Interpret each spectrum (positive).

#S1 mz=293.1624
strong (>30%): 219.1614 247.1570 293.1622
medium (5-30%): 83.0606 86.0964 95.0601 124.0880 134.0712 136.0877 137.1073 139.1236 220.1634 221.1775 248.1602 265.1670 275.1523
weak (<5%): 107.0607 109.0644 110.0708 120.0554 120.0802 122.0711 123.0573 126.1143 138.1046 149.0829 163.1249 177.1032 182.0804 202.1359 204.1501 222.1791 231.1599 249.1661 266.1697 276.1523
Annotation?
Precursor loses H2O to 275.1523, CO to 265.1670, CH2O2 to 247.1570, C2H2O3 to 219.1614. Main product ions: 265.1670 C13H21N4O2+, 247.1570 C13H19N4O+, 221.1775 C12H21N4+, 139.1236 C8H15N2+. Composition C14H21N4O3+; not identified further. (p = 0.99). Elutes at 0.9 min.
Ranked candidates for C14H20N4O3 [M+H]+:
CC(C)CC1NC=CN(C(Cc2cnc[nH]2)C(=O)O)C1=O (in silico) (10%)
not listed (90%)

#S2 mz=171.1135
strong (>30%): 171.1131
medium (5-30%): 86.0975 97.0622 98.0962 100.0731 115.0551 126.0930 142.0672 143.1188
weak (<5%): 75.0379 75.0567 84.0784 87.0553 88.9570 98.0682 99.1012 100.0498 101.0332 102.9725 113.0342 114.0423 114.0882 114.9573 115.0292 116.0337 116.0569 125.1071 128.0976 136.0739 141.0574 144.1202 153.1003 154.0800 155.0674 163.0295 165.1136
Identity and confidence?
Precursor loses CO to 143.1188, CH2O2 to 125.1071. Composition C8H15N2O2+; not identified further. This scan alone may not settle the call. Elutes at 0.9 min.

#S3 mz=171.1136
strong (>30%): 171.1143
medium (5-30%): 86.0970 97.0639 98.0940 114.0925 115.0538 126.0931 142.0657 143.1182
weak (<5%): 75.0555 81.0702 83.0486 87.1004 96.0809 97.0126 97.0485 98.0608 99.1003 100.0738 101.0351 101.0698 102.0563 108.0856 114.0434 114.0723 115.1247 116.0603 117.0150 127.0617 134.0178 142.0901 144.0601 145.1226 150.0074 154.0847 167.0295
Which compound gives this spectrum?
Precursor loses CO to 143.1182. Composition C8H15N2O2+; not identified further. This scan alone may not settle the call. Elutes at 0.9 min.

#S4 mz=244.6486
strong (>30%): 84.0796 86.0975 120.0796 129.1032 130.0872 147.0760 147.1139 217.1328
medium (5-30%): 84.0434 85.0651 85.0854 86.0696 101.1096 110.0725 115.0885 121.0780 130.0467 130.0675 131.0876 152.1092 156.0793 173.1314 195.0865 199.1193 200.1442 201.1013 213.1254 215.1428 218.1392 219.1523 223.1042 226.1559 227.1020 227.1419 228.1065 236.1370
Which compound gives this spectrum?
No annotation. Elutes at 0.9 min.

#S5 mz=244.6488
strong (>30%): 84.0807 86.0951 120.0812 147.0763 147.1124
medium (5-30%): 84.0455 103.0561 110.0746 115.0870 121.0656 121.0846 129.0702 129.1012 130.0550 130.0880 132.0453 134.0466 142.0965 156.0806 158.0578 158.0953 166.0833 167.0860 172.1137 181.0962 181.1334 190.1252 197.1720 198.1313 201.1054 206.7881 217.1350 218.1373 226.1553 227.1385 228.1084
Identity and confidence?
Not annotated. Elutes at 0.9 min.

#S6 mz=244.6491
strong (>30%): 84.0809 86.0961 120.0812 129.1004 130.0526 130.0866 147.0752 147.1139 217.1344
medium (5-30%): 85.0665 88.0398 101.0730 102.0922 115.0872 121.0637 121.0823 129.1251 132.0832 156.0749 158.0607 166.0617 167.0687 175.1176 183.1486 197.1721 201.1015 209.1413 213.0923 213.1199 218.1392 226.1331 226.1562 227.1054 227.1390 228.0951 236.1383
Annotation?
Not annotated. Elutes at 0.9 min.

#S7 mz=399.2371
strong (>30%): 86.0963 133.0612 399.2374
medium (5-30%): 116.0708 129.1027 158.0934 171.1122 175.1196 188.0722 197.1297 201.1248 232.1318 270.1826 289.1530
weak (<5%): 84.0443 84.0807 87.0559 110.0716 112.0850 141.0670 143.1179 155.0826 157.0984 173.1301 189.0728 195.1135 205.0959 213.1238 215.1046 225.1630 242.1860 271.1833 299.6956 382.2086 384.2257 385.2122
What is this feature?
Fragment formulas: 270.1826 C13H24N3O3+, 232.1318 C14H18NO2+, 171.1122 C8H15N2O2+, 133.0612 C4H9N2O3+, 129.1027 C6H13N2O+, 86.0963 C5H12N+. Ion formula probably C17H31N6O5+. (p = 0.62). Elutes at 0.9 min.

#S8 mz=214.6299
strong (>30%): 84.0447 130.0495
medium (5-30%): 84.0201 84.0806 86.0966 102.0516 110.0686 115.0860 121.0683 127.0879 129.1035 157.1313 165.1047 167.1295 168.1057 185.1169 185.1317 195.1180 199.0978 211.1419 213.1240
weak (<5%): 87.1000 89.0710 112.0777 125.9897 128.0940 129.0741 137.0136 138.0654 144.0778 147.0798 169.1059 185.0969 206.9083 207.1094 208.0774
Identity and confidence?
No confident match or formula. Elutes at 0.9 min.

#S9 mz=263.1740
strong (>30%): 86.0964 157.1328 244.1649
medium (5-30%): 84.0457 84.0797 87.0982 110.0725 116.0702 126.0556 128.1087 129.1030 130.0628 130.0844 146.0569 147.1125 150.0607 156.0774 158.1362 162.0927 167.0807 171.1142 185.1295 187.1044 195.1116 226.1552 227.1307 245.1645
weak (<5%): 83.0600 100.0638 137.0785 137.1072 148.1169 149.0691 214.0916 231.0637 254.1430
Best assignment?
Ion formula probably C15H23N2O2+. This scan alone may not settle the call. (p = 0.69). Elutes at 0.9 min.

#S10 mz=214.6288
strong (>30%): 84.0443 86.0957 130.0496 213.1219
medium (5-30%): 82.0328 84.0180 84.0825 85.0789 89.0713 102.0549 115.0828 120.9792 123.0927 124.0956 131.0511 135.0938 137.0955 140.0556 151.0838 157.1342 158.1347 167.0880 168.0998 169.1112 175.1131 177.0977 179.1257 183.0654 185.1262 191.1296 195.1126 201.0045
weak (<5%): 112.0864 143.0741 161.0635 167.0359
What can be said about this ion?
No annotation. Elutes at 0.9 min.

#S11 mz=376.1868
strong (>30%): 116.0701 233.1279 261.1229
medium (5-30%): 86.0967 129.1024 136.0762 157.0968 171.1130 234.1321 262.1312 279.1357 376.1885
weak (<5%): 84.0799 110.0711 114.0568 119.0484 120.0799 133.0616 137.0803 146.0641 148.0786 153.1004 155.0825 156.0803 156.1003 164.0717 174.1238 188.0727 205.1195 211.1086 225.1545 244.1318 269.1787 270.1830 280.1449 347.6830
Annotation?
Main product ions: 261.1229 C14H17N2O3+, 233.1279 C13H17N2O2+, 136.0762 C8H10NO+, 129.1024 C6H13N2O+, 116.0701 C5H10NO2+, 86.0967 C5H12N+. [M+H]+ of C19H25N3O5; probably Pro-Tyr-Pro, O=C(NC(Cc1ccc(O)cc1)C(=O)N1CCCC1C(=O)O)C1CCCN1 or a near isomer. (p = 0.72). Elutes at 1.0 min.
Ranked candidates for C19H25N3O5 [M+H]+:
Pro-Tyr-Pro, O=C(NC(Cc1ccc(O)cc1)C(=O)N1CCCC1C(=O)O)C1CCCN1 (72%)
not listed (28%)

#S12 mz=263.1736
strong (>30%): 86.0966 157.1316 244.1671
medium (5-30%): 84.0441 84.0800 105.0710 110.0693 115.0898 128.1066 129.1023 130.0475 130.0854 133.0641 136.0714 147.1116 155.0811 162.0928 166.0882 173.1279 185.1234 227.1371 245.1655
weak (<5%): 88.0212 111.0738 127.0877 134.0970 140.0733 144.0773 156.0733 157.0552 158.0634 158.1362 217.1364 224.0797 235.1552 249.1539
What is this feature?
Ion formula probably C15H23N2O2+. This scan alone may not settle the call. (p = 0.70). Elutes at 1.0 min.

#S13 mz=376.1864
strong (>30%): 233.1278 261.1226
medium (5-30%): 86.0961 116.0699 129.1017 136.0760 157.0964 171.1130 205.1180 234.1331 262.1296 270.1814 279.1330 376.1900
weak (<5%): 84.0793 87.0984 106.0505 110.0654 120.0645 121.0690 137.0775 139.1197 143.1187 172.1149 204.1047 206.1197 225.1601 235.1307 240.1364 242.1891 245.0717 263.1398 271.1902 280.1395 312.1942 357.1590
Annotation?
Main product ions: 279.1330 C14H19N2O4+, 261.1226 C14H17N2O3+, 233.1278 C13H17N2O2+. [M+H]+ of C19H25N3O5; probably Pro-Tyr-Pro, O=C(NC(Cc1ccc(O)cc1)C(=O)N1CCCC1C(=O)O)C1CCCN1 or a near isomer. (p = 0.71). Elutes at 1.0 min.
Ranked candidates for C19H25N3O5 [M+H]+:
Pro-Tyr-Pro, O=C(NC(Cc1ccc(O)cc1)C(=O)N1CCCC1C(=O)O)C1CCCN1 (71%)
not listed (29%)

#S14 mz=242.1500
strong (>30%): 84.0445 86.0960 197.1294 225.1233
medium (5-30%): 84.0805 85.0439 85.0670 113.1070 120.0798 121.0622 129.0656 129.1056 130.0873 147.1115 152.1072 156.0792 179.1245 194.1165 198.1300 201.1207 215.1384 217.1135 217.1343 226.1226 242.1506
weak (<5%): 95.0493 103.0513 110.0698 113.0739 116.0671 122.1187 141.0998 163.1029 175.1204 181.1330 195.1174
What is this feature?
Precursor loses NH3 to 225.1233, CH3NO to 197.1294. Main product ions: 225.1233 C11H17N2O3+, 197.1294 C10H17N2O2+, 129.0656 C5H9N2O2+, 86.0960 C5H12N+, 84.0805 C5H10N+, 84.0445 C4H6NO+. Tentatively CC(C)CC1NC(=O)C(CCC(N)=O)NC1=O or a related isomer (C11H19N3O3, [M+H]+). (p = 0.52). Elutes at 1.0 min.
Ranked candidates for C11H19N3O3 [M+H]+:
CC(C)CC1NC(=O)C(CCC(N)=O)NC1=O (52%)
3-(5-butan-2-yl-3,6-dioxopiperazin-2-yl)propanamide, CCC(C)C1NC(=O)C(CCC(N)=O)NC1=O (in silico) (3%)
not listed (45%)

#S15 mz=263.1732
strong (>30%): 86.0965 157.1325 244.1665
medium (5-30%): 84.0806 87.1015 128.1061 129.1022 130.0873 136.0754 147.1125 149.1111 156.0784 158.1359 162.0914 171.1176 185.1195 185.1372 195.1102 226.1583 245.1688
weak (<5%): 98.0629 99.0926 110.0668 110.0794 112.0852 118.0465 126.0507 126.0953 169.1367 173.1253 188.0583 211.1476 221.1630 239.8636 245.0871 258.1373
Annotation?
Ion formula probably C15H23N2O2+. This scan alone may not settle the call. (p = 0.63). Elutes at 1.0 min.

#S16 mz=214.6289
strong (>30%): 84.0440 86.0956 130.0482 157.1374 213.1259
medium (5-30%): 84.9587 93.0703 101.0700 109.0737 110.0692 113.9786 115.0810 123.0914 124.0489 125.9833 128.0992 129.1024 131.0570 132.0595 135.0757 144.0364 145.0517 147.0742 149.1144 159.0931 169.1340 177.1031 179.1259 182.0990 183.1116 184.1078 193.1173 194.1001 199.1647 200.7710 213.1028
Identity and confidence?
No annotation. Elutes at 1.0 min.

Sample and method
Species named by the depositors: Escherichia coli
Acquired on: maXis 4G
Run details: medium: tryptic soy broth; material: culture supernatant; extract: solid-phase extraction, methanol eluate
Project: AMG Bloom Attack
